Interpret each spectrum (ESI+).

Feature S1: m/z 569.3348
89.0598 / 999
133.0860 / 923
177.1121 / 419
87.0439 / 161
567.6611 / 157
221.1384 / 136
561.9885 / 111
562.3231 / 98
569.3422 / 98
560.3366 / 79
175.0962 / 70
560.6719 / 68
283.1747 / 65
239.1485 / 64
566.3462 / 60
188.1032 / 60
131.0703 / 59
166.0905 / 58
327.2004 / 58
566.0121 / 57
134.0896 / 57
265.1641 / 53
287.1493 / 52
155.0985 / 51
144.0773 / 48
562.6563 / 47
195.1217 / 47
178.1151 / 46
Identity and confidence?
Low-mass fragments fit 89.0598 C4H9O2+, 87.0439 C4H7O2+. Possible markers: 89.0598 (polyethylene glycol unit). No confident formula. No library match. Observed at 761 s.

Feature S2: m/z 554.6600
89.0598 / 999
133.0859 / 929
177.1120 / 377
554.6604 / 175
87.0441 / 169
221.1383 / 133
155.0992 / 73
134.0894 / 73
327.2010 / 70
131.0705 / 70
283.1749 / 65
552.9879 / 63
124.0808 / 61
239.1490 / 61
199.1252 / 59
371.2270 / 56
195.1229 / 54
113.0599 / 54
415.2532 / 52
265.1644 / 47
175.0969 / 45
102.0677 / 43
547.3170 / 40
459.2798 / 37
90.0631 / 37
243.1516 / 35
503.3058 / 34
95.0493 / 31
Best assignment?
Low-mass fragments fit 89.0598 C4H9O2+, 87.0441 C4H7O2+. Possible markers: 89.0598 (polyethylene glycol unit). No confident formula. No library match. Observed at 764 s.

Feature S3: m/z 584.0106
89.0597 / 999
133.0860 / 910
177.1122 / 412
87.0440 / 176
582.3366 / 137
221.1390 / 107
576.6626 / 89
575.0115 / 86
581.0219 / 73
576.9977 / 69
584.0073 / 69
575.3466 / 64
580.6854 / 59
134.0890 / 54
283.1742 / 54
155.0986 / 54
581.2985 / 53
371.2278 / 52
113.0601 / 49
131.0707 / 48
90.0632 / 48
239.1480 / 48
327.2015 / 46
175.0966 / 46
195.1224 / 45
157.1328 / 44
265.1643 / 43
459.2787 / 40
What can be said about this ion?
Low-mass fragments fit 89.0597 C4H9O2+, 87.0440 C4H7O2+. Possible markers: 89.0597 (polyethylene glycol unit). No confident formula. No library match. Observed at 771 s.

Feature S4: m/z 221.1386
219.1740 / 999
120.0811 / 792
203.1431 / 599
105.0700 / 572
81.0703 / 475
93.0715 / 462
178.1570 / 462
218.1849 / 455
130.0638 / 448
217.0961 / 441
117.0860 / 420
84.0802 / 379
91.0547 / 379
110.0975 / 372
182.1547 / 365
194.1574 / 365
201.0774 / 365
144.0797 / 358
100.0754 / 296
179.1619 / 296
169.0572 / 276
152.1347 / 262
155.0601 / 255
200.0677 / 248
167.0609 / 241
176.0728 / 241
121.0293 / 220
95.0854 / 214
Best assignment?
Low-mass fragments fit 120.0811 C8H10N+, 110.0975 C7H12N+, 84.0802 C5H10N+. Possible markers: 120.0811 (phenylalanine immonium), 84.0802 (lysine or pipecolate immonium). No confident formula. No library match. Observed at 773 s.

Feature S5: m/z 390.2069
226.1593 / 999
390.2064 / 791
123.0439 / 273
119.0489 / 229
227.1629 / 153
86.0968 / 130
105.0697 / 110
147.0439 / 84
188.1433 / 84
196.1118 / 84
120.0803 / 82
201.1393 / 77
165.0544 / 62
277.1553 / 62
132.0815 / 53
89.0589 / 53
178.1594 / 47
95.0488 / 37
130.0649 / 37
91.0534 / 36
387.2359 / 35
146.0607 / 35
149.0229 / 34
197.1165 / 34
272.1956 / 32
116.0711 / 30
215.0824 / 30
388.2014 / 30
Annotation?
Ion formula probably C25H28NO3+. Observed at 776 s.
Annotated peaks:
- 226.1593 C16H20N+
- 196.1118 C14H14N+
- 188.1433 C13H18N+
- 178.1594 C12H20N+
- 165.0544 C9H9O3+
- 147.0439 C9H7O2+
- 132.0815 C9H10N+
- 123.0439 C7H7O2+
- 120.0803 C8H10N+
- 119.0489 C8H7O+
- 105.0697 C8H9+
- 86.0968 C5H12N+

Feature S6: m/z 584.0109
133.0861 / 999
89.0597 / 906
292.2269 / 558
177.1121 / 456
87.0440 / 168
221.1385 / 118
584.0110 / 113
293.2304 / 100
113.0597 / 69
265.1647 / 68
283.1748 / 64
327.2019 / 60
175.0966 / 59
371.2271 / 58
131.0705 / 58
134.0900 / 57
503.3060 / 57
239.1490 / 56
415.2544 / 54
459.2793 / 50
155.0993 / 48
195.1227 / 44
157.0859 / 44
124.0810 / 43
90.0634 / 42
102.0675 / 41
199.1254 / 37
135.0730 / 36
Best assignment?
Low-mass fragments fit 89.0597 C4H9O2+, 87.0440 C4H7O2+. Possible markers: 89.0597 (polyethylene glycol unit). No confident formula. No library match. Observed at 786 s.

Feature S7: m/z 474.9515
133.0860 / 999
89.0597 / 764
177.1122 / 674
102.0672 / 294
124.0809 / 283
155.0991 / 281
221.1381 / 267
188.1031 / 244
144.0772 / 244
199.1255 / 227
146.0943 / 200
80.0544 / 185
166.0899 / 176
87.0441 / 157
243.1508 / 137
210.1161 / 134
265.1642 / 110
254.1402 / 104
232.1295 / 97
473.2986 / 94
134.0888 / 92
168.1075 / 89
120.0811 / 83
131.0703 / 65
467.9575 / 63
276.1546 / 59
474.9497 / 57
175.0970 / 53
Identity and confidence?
Low-mass fragments fit 120.0811 C8H10N+, 89.0597 C4H9O2+, 87.0441 C4H7O2+. Possible markers: 89.0597 (polyethylene glycol unit). No confident formula. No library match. Observed at 787 s.

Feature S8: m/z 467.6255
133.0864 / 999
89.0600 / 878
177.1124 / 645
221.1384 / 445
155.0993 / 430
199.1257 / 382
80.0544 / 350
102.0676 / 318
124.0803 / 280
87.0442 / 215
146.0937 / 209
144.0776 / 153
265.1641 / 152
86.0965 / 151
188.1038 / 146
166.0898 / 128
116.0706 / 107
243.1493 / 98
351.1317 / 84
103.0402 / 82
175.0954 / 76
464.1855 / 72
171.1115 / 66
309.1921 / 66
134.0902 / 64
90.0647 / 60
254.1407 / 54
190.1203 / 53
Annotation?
Low-mass fragments fit 116.0706 C5H10NO2+, 89.0600 C4H9O2+, 87.0442 C4H7O2+, 86.0965 C5H12N+. Possible markers: 89.0600 (polyethylene glycol unit), 86.0965 (leucine or isoleucine immonium). No confident formula. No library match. Observed at 788 s.

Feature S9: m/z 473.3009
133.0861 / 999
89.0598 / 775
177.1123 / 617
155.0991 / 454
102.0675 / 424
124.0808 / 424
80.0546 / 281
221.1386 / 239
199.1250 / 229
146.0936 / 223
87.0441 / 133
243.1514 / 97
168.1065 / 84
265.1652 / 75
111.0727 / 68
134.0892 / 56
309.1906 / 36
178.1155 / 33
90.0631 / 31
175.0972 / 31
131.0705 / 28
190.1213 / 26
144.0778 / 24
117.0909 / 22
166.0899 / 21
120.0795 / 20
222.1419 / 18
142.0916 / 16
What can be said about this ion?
Low-mass fragments fit 89.0598 C4H9O2+, 87.0441 C4H7O2+. Possible markers: 89.0598 (polyethylene glycol unit). No confident formula. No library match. Observed at 789 s.

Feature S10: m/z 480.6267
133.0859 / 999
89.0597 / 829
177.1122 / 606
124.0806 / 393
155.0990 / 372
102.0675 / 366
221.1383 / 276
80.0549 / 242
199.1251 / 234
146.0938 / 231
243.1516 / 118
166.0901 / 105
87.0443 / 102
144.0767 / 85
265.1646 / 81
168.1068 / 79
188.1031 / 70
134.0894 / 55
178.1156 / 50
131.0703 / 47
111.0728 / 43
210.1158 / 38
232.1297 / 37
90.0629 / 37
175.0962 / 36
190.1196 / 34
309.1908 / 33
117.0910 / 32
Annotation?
Low-mass fragments fit 89.0597 C4H9O2+, 87.0443 C4H7O2+. Possible markers: 89.0597 (polyethylene glycol unit). No confident formula. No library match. Observed at 790 s.

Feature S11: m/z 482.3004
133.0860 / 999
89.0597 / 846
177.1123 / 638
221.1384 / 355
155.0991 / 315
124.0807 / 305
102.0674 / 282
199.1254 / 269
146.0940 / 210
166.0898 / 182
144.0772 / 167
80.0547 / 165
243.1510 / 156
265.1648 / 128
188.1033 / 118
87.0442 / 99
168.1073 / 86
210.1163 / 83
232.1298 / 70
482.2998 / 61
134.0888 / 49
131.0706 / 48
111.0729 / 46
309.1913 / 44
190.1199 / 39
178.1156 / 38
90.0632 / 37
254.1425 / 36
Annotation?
Low-mass fragments fit 89.0597 C4H9O2+, 87.0442 C4H7O2+. Possible markers: 89.0597 (polyethylene glycol unit). No confident formula. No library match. Observed at 790 s.

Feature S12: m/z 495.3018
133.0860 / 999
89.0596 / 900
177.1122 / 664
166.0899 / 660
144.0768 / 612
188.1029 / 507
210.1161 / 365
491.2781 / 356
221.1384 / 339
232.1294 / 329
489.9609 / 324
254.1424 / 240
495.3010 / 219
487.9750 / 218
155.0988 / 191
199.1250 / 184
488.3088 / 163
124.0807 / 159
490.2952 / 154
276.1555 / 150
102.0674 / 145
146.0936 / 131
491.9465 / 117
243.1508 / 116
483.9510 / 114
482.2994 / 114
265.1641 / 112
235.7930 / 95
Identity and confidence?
Low-mass fragments fit 89.0596 C4H9O2+. Possible markers: 89.0596 (polyethylene glycol unit). No confident formula. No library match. Observed at 791 s.

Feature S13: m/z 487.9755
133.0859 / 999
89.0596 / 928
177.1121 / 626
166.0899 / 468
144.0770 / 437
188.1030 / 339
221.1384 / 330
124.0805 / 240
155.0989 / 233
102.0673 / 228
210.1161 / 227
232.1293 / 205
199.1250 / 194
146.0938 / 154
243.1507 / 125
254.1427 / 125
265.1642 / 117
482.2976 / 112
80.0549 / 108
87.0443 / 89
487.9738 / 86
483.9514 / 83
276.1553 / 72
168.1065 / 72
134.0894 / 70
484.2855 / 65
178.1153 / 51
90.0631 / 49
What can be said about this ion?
Low-mass fragments fit 89.0596 C4H9O2+, 87.0443 C4H7O2+. Possible markers: 89.0596 (polyethylene glycol unit). No confident formula. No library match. Observed at 792 s.

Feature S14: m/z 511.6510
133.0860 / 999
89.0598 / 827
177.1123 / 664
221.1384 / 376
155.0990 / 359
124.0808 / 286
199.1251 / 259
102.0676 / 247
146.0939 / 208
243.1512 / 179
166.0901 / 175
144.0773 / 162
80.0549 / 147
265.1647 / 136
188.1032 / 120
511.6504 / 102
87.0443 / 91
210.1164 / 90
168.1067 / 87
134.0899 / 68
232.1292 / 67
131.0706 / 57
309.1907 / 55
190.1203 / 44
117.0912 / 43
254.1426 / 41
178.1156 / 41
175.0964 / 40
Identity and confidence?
Low-mass fragments fit 89.0598 C4H9O2+, 87.0443 C4H7O2+. Possible markers: 89.0598 (polyethylene glycol unit). No confident formula. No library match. Observed at 811 s.

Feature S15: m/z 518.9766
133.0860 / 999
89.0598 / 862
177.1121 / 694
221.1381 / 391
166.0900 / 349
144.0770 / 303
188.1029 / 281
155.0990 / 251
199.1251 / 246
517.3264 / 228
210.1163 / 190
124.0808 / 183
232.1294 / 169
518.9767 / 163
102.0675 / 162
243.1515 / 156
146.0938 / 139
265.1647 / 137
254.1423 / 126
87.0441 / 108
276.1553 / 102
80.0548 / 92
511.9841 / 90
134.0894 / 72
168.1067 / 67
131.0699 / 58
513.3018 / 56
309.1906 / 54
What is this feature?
Low-mass fragments fit 89.0598 C4H9O2+, 87.0441 C4H7O2+. Possible markers: 89.0598 (polyethylene glycol unit). No confident formula. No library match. Observed at 811 s.

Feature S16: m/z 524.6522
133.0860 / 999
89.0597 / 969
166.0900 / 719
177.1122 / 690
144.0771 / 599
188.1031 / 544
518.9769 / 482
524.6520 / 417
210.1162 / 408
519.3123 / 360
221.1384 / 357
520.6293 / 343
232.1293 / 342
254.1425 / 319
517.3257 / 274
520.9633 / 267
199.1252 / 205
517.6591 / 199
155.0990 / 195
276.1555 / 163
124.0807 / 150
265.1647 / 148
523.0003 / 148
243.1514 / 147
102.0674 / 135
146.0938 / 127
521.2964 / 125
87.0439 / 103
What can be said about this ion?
Low-mass fragments fit 89.0597 C4H9O2+, 87.0439 C4H7O2+. Possible markers: 89.0597 (polyethylene glycol unit). No confident formula. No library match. Observed at 812 s.

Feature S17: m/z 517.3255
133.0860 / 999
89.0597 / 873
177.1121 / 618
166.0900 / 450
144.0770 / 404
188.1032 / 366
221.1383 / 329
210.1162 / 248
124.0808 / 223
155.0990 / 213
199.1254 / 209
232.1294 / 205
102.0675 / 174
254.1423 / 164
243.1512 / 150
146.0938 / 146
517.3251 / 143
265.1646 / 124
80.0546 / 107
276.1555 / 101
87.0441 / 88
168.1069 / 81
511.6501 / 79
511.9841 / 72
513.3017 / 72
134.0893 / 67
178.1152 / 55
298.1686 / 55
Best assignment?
Low-mass fragments fit 89.0597 C4H9O2+, 87.0441 C4H7O2+. Possible markers: 89.0597 (polyethylene glycol unit). Candidate ion formulas, none certain: C25H51NaO7P+ (score 0.22, explains 92%). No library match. Observed at 813 s.

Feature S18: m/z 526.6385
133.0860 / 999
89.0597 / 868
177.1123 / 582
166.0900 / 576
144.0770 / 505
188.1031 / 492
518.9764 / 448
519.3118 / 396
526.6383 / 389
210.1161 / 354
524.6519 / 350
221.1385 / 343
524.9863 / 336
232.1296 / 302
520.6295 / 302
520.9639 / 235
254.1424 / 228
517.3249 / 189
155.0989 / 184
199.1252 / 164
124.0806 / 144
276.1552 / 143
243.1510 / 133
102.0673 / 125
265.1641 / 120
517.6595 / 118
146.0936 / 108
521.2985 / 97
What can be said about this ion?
Low-mass fragments fit 89.0597 C4H9O2+. Possible markers: 89.0597 (polyethylene glycol unit). No confident formula. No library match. Observed at 813 s.

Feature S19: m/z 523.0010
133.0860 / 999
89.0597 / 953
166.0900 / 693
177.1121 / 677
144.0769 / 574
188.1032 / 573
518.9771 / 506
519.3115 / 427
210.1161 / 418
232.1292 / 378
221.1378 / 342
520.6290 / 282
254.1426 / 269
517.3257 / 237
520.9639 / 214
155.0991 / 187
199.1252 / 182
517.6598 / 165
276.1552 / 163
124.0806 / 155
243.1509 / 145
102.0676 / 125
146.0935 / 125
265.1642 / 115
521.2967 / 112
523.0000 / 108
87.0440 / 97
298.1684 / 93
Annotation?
Low-mass fragments fit 89.0597 C4H9O2+, 87.0440 C4H7O2+. Possible markers: 89.0597 (polyethylene glycol unit). No confident formula. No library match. Observed at 814 s.

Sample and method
Species: Xenorhabdus eapokensis
Mass spectrometer: impact
Material: bacterial culture extract
Method: UPLC-ESI-qTOF Impact II, positive mode
Extract: n-butanol extract of XAD-16 resin
Data set: Xenorhabdus eapokensis
Repository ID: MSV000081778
